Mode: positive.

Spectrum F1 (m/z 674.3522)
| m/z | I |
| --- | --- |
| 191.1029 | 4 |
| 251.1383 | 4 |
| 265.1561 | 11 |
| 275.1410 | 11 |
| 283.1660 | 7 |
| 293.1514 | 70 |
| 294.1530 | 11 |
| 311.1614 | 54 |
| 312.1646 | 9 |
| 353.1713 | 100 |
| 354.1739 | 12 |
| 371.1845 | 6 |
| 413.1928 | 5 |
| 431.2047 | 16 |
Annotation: C36H52NO11+; most likely C36H48O11 as [M+NH4]+. No structure assigned. Retention 153 s.

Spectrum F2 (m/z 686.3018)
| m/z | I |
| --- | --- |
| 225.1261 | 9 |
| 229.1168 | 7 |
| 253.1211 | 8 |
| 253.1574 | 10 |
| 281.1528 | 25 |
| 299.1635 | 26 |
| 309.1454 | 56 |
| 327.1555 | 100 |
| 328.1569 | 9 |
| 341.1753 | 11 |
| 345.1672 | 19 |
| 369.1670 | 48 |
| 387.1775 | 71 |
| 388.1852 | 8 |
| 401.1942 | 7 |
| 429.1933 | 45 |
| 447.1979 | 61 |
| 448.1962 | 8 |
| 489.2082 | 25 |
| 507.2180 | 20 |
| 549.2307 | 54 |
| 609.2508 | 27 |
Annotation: Composition C32H48NO15+; not identified further. Estimated probability 0.99. Retention 156 s.
Fragment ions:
- 225.1261 = C16H17O+
- 253.1211 = C17H17O2+
- 253.1574 = C18H21O+
- 281.1528 = C19H21O2+
- 299.1635 = C19H23O3+
- 341.1753 = C21H25O4+
- 345.1672 = C20H25O5+
- 369.1670 = C22H25O5+
- 387.1775 = C22H27O6+
- 401.1942 = C23H29O6+
- 447.1979 = C24H31O8+
- 448.1962 = C23H30NO8+
- 489.2082 = C26H33O9+
- 549.2307 = C28H37O11+
- 609.2508 = C30H41O13+

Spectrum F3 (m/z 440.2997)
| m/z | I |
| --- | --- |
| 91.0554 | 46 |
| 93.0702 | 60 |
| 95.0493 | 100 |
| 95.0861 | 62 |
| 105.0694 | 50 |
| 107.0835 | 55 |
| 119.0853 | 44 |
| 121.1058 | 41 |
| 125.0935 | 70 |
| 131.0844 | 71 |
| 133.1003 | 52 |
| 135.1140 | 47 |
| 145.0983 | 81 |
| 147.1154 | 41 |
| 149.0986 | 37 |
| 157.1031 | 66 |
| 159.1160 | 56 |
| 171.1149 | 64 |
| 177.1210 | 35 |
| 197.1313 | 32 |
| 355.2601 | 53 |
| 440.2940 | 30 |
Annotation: Ion formula probably C24H42NO6+. Retention 160 s.

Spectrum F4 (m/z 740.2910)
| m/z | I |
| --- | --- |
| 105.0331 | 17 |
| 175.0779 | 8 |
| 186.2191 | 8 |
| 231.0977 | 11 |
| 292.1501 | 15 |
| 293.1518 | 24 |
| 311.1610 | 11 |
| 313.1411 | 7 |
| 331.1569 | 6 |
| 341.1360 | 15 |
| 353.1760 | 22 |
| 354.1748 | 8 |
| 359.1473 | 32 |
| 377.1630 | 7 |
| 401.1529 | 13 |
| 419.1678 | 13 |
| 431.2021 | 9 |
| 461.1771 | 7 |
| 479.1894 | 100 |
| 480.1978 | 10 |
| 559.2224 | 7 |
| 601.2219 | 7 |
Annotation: Tentatively Kansuinine B, C=C1C(OC(=O)c2ccccc2)C(O)C(=O)C(C)(C)C2OC2C(C)C(=O)C2(OC(C)=O)C(C1OC(=O)c1ccccc1)C(OC(C)=O)C(C)(O)C2O (C38H42O14, [M+NH4]+). Estimated probability 0.62. Retention 162 s.
Fragment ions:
- 105.0331 = C7H5O+
- 293.1518 = C20H21O2+
- 313.1411 = C19H21O4+
- 341.1360 = C20H21O5+
- 353.1760 = C22H25O4+
- 354.1748 = C14H28NO9+
- 359.1473 = C20H23O6+
- 401.1529 = C29H21O2+
- 419.1678 = C22H27O8+
- 461.1771 = C24H29O9+
- 479.1894 = C24H31O10+
Candidates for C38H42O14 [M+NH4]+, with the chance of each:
- Kansuinine B, C=C1C(OC(=O)c2ccccc2)C(O)C(=O)C(C)(C)C2OC2C(C)C(=O)C2(OC(C)=O)C(C1OC(=O)c1ccccc1)C(OC(C)=O)C(C)(O)C2O: 0.62
- kansuinin C, C=C1C(OC(=O)c2ccccc2)C(O)C(=O)C(C)(C)C2OC2C(C)C(=O)C2(O)C(C1OC(=O)c1ccccc1)C(OC(C)=O)C(C)(O)C2OC(C)=O: 0.07
- something else: 0.31

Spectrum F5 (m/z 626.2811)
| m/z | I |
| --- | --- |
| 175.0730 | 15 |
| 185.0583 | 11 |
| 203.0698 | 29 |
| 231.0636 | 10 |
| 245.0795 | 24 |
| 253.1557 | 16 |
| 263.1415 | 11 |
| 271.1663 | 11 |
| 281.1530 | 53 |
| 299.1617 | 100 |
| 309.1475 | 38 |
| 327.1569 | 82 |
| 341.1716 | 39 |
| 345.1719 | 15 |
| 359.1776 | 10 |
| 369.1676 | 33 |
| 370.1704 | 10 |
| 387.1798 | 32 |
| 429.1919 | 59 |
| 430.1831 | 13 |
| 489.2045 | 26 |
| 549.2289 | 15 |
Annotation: C30H44NO13+; most likely C30H40O13 as [M+NH4]+. No structure assigned. Estimated probability 0.98. Retention 172 s.
Fragment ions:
- 185.0583 = C12H9O2+
- 203.0698 = C12H11O3+
- 231.0636 = C13H11O4+
- 245.0795 = C14H13O4+
- 263.1415 = C19H19O+
- 281.1530 = C19H21O2+
- 309.1475 = C20H21O3+
- 327.1569 = C20H23O4+
- 345.1719 = C20H25O5+
- 369.1676 = C22H25O5+
- 387.1798 = C22H27O6+
- 429.1919 = C24H29O7+
- 549.2289 = C28H37O11+

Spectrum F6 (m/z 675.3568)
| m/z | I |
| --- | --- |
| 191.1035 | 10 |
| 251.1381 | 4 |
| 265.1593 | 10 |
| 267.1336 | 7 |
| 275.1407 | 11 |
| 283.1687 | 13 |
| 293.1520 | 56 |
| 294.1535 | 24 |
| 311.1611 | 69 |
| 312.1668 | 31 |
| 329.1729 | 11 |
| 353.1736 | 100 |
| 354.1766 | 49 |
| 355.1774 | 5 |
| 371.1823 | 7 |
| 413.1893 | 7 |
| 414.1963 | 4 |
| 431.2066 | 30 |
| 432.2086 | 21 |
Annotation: Ion formula probably C36H52NO11+. The selected precursor is its M+1 isotope peak. Estimated probability 0.74. Retention 173 s.

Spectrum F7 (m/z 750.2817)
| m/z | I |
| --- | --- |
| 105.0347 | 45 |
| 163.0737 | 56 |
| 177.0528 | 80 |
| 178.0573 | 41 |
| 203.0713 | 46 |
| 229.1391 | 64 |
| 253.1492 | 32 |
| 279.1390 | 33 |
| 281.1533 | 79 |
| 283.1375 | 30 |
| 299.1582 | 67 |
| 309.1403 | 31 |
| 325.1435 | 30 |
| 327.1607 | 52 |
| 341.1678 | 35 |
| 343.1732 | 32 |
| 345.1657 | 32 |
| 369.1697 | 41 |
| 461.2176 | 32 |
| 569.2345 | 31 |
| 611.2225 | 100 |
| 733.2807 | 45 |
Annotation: Ion formula probably C32H48NO19+. Estimated probability 0.68. Retention 174 s.
Fragment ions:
- 105.0347 = C7H5O+
- 203.0713 = C12H11O3+
- 279.1390 = C19H19O2+
- 281.1533 = C19H21O2+
- 283.1375 = C11H23O8+
- 325.1435 = C20H21O4+
- 327.1607 = C20H23O4+
- 343.1732 = C17H27O7+
- 345.1657 = C27H21+
- 369.1697 = C22H25O5+
- 461.2176 = C25H33O8+
- 569.2345 = C31H37O10+
- 733.2807 = C32H47NO18+•

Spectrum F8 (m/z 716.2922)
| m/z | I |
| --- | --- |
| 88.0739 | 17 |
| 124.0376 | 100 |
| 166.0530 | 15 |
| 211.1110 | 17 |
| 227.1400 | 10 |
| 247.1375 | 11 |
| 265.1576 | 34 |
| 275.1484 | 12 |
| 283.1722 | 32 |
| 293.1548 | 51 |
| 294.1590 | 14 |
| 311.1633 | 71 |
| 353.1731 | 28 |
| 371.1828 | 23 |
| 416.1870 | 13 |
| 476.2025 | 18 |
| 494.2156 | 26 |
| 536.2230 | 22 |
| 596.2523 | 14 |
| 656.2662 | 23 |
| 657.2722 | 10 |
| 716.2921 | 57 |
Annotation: Ion formula probably C36H46NO14+. Estimated probability 0.52. Retention 175 s.
Fragment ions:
- 211.1110 = C15H15O+
- 247.1375 = C18H17N+•
- 265.1576 = C19H21O+
- 275.1484 = C13H23O6+
- 293.1548 = C20H21O2+
- 311.1633 = C20H23O3+
- 353.1731 = C22H25O4+
- 371.1828 = C22H27O5+
- 416.1870 = C26H26NO4+
- 476.2025 = C25H32O9+•
- 494.2156 = C28H32NO7+
- 596.2523 = C32H38NO10+
- 656.2662 = C34H42NO12+
- 716.2921 = precursor

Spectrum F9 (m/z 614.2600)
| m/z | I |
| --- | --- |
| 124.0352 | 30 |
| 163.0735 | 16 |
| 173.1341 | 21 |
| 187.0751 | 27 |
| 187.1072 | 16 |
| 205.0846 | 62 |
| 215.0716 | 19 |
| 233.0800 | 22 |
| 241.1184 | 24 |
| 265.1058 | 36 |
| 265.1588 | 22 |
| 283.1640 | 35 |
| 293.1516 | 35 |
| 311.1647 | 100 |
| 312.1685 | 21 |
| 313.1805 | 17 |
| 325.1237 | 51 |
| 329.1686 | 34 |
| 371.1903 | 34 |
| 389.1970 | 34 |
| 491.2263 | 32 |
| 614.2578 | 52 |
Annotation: Ion formula probably C32H40NO11+. Estimated probability 0.51. Retention 176 s.
Fragment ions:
- 187.0751 = C12H11O2+
- 205.0846 = C12H13O3+
- 215.0716 = C13H11O3+
- 233.0800 = C13H13O4+
- 265.1058 = C14H17O5+
- 265.1588 = C19H21O+
- 293.1516 = C20H21O2+
- 311.1647 = C20H23O3+
- 313.1805 = C20H25O3+
- 325.1237 = C23H17O2+
- 371.1903 = C15H31O10+
- 389.1970 = C22H29O6+
- 491.2263 = C26H35O9+
- 614.2578 = precursor

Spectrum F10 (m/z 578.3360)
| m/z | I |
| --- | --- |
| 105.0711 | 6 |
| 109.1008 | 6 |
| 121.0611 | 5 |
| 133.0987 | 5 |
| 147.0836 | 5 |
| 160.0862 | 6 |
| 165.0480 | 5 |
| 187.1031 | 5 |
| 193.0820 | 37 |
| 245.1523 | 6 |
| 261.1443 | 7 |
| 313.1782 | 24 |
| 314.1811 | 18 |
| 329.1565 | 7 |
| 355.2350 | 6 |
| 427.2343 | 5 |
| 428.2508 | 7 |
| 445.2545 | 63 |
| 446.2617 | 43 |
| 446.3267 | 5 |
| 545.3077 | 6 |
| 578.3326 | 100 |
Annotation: Fragments with one fitting formula: 109.1008 C8H13+, 105.0711 C8H9+. Retention 177 s.

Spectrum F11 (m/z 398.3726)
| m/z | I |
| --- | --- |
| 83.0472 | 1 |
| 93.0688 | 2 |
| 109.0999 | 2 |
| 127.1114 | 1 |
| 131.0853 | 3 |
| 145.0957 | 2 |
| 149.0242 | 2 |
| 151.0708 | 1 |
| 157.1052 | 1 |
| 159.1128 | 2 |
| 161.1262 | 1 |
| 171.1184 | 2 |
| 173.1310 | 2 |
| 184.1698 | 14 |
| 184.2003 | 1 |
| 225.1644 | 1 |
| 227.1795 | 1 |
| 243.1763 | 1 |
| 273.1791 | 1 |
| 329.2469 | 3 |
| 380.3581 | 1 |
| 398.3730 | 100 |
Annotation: Candidate ion formulas, none certain: C23H48N3O2+ (38% of fragment height). If right, neutral C23H47N3O2, [M+H]+. If C23H48N3O2+: peaks explained: 184.1698 C11H22NO+, 159.1128 C7H15N2O2+, 131.0853 C10H11+, 127.1114 C8H15O+, 109.0999 C8H13+, 93.0688 C7H9+. Retention 178 s.

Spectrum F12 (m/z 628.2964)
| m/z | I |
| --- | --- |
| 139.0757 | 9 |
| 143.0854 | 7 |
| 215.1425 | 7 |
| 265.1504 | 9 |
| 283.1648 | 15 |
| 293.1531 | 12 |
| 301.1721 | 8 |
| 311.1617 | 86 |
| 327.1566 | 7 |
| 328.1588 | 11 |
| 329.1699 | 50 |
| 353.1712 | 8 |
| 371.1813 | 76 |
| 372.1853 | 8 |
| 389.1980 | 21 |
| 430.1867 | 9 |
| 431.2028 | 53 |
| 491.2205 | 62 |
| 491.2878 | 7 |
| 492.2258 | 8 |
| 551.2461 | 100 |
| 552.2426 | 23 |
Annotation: Ion formula probably C30H46NO13+. Estimated probability 0.84. Retention 179 s.
Fragment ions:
- 139.0757 = C8H11O2+
- 143.0854 = C11H11+
- 215.1425 = C15H19O+
- 293.1531 = C20H21O2+
- 311.1617 = C20H23O3+
- 327.1566 = C20H23O4+
- 328.1588 = C12H26NO9+
- 389.1980 = C22H29O6+
- 551.2461 = C28H39O11+
- 552.2426 = C27H38NO11+

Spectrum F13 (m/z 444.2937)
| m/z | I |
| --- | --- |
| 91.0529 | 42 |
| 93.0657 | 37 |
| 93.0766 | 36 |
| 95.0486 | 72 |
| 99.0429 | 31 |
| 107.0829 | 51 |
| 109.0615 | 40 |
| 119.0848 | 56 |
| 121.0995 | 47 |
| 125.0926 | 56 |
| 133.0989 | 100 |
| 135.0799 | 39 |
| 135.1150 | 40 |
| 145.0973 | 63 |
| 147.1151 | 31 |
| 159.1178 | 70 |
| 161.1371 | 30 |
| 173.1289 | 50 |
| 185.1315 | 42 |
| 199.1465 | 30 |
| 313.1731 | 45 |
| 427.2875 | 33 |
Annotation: Ion formula probably C23H42NO7+. A better scan would help confirm this. Much of the strong signal is not assigned to this ion. Retention 180 s.

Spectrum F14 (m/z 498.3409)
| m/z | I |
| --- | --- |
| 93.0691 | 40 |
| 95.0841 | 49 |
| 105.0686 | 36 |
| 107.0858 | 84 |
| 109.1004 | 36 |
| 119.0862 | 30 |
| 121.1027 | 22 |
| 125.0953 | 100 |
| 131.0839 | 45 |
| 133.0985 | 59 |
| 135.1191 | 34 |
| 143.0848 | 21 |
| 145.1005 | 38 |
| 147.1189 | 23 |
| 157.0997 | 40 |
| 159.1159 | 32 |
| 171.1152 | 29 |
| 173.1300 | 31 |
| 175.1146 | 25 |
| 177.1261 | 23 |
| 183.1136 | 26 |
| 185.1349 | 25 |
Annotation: Fragments with one fitting formula: 119.0862 C9H11+, 107.0858 C8H11+. Retention 187 s.

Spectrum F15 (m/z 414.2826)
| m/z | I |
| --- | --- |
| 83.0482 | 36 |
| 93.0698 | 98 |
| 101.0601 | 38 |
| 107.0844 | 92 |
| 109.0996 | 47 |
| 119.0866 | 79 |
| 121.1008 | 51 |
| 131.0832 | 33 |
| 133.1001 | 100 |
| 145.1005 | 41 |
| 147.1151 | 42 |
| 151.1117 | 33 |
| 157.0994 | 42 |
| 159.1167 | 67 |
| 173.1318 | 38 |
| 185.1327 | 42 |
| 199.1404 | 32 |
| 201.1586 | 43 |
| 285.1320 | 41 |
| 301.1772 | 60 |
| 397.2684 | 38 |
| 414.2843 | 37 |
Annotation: Ion formula probably C22H40NO6+. Estimated probability 0.53. Retention 187 s.
Fragment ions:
- 83.0482 = C5H7O+
- 93.0698 = C7H9+
- 101.0601 = C5H9O2+
- 107.0844 = C8H11+
- 119.0866 = C9H11+
- 121.1008 = C9H13+
- 133.1001 = C10H13+
- 145.1005 = C11H13+
- 151.1117 = C10H15O+
- 159.1167 = C12H15+
- 173.1318 = C13H17+
- 185.1327 = C14H17+
- 285.1320 = C14H21O6+
- 414.2843 = precursor

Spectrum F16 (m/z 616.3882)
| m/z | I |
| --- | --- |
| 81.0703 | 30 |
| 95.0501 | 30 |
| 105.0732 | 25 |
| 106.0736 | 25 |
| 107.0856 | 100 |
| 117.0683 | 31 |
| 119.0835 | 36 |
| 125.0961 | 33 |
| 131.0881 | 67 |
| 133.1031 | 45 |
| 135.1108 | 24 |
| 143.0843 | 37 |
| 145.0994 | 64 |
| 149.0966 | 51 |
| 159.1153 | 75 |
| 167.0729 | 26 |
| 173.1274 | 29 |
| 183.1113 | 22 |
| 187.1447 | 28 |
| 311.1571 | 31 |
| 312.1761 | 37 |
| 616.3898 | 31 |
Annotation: Fragments with one fitting formula: 107.0856 C8H11+, 95.0501 C6H7O+, 81.0703 C6H9+. Retention 189 s.

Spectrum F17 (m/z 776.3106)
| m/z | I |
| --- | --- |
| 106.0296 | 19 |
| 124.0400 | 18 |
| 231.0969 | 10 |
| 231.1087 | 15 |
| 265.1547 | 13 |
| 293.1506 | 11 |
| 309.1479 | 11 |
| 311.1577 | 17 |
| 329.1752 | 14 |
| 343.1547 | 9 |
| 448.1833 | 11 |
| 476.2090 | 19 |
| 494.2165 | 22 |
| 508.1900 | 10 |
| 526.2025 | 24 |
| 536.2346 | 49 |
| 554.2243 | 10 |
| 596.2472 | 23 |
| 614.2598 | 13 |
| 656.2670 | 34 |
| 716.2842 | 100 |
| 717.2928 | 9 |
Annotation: Ion formula probably C38H50NO16+. Estimated probability 0.62. Retention 195 s.
Fragment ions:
- 106.0296 = C6H4NO+
- 124.0400 = C6H6NO2+
- 309.1479 = C20H21O3+
- 329.1752 = C20H25O4+
- 343.1547 = C20H23O5+
- 448.1833 = C19H30NO11+
- 494.2165 = C28H32NO7+
- 508.1900 = C17H34NO16+
- 526.2025 = C25H34O12+•
- 536.2346 = C23H38NO13+
- 554.2243 = C26H36NO12+
- 596.2472 = C32H38NO10+
- 614.2598 = C32H40NO11+

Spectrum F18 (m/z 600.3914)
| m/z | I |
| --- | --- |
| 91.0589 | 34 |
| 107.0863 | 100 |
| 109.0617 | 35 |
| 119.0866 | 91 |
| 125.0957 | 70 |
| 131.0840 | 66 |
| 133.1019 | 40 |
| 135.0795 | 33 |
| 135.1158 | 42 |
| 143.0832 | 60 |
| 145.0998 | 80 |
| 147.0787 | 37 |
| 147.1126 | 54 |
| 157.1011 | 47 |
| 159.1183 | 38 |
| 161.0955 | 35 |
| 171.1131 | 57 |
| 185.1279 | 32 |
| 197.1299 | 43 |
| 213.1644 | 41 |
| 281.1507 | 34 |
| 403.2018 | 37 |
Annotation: Fragments with one fitting formula: 157.1011 C12H13+, 133.1019 C10H13+, 119.0866 C9H11+, 107.0863 C8H11+. Retention 196 s.

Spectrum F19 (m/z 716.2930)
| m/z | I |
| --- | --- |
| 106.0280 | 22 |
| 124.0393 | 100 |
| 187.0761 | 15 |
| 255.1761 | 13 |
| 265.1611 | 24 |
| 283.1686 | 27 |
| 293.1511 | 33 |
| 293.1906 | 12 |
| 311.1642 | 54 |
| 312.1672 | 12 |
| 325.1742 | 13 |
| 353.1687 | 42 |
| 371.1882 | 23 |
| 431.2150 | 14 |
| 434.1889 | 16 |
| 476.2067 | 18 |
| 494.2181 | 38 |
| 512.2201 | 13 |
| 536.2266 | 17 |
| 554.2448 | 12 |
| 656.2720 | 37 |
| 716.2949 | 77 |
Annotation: Mass differences fit C2H4O2 to 656.2720, C6H10O5 to 554.2448. Retention 205 s.

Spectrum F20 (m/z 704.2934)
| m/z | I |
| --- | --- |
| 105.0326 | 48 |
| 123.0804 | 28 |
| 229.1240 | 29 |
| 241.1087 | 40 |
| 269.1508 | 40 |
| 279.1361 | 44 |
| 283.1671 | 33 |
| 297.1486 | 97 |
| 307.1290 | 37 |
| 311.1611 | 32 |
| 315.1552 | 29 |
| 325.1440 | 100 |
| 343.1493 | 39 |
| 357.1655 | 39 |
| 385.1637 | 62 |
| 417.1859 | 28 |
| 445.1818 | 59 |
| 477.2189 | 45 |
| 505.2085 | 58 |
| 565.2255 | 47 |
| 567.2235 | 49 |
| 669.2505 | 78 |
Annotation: Ion formula probably C35H46NO14+. Estimated probability 0.55. Retention 206 s.
Fragment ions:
- 105.0326 = C7H5O+
- 123.0804 = C8H11O+
- 229.1240 = C15H17O2+
- 241.1087 = C12H17O5+
- 279.1361 = C19H19O2+
- 283.1671 = C19H23O2+
- 297.1486 = C19H21O3+
- 325.1440 = C20H21O4+
- 343.1493 = C27H19+
- 357.1655 = C28H21+
- 385.1637 = C22H25O6+
- 477.2189 = C18H37O14+
- 505.2085 = C26H33O10+
- 565.2255 = C28H37O12+
- 567.2235 = C31H35O10+
- 669.2505 = C35H41O13+

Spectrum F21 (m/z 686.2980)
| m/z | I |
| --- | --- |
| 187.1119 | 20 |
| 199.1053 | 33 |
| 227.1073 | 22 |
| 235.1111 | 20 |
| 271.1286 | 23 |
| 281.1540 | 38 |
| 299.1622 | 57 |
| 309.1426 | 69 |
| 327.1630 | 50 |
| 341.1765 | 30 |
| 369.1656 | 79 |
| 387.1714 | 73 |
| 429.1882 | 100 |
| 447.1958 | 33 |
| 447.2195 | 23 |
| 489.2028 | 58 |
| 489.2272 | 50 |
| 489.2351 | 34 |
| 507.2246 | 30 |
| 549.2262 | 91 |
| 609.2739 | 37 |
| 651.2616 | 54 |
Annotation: Ion formula probably C32H48NO15+. Estimated probability 0.65. Retention 207 s.
Fragment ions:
- 187.1119 = C13H15O+
- 227.1073 = C15H15O2+
- 235.1111 = C17H15O+
- 281.1540 = C19H21O2+
- 299.1622 = C19H23O3+
- 327.1630 = C13H27O9+
- 341.1765 = C21H25O4+
- 369.1656 = C29H21+
- 429.1882 = C24H29O7+
- 447.2195 = C21H35O10+
- 489.2272 = C30H33O6+
- 489.2351 = C23H37O11+
- 609.2739 = C27H45O15+
- 651.2616 = C32H43O14+

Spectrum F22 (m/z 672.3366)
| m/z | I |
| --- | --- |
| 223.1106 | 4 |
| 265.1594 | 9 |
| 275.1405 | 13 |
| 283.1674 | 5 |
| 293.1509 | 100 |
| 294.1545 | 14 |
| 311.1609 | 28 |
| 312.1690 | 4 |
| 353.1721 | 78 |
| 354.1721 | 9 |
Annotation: C36H50NO11+; most likely C36H46O11 as [M+NH4]+. No structure assigned. Retention 216 s.

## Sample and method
Organism: Euphorbia cyparissias
Mass spectrometer: Maxis II q-TOF
Preparation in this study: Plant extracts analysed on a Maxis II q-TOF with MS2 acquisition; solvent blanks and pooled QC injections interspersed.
Study: Various plant parts
